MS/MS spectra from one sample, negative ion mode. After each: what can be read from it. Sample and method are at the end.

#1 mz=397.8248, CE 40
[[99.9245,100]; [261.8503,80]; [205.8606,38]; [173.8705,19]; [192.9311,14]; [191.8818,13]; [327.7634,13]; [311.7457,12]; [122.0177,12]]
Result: Reads as inorganic or metal-containing ion. RT = 75 s

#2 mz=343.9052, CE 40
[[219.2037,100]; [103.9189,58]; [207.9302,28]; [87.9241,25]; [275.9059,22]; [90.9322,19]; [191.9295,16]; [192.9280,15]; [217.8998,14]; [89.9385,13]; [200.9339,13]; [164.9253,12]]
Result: Reads as inorganic or metal-containing ion. RT = 75 s

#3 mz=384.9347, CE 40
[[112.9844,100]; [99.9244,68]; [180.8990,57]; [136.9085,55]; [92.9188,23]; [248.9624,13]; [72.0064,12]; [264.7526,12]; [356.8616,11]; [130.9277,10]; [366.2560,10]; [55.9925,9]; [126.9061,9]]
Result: Reads as inorganic or metal-containing ion. RT = 75 s

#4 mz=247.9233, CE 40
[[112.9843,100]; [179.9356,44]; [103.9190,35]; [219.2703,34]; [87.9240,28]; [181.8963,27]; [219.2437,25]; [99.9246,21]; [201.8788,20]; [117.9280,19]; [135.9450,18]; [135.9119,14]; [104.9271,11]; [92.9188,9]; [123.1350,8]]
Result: Reads as inorganic or metal-containing ion. RT = 75 s

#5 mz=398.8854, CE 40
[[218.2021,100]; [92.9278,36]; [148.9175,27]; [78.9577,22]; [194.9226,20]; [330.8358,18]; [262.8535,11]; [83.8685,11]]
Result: Reads as inorganic or metal-containing ion. RT = 75 s

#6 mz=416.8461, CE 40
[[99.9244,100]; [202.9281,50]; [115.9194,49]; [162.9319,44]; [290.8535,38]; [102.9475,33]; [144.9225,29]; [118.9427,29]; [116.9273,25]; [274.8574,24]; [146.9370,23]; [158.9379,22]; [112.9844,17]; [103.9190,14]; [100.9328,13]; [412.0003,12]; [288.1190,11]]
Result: Reads as inorganic or metal-containing ion. RT = 75 s

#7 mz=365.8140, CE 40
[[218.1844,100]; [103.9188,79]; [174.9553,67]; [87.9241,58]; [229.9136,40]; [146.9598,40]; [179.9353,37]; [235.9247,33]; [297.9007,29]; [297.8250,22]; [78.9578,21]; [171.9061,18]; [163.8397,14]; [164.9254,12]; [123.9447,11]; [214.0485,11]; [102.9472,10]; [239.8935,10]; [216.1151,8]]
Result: Reads as inorganic or metal-containing ion. The spectrum may be mixed. RT = 75 s

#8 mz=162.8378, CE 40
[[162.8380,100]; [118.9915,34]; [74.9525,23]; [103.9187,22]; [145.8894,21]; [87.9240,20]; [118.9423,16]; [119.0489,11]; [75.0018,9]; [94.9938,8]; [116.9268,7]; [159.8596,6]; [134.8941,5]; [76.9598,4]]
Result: Reads as inorganic or metal-containing ion. The spectrum may be mixed. RT = 76 s

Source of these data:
Source: Edwardsiella tarda
Mass spectrometer: Agilent 6470A
Preparation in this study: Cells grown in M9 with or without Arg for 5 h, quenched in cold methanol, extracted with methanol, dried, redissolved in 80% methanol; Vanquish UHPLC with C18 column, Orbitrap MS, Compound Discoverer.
Strain: ATCC 15947
Time: 5 h
Treatment: control (no arginine)
Medium: M9 minimal medium
Material: Bacterial cells
Data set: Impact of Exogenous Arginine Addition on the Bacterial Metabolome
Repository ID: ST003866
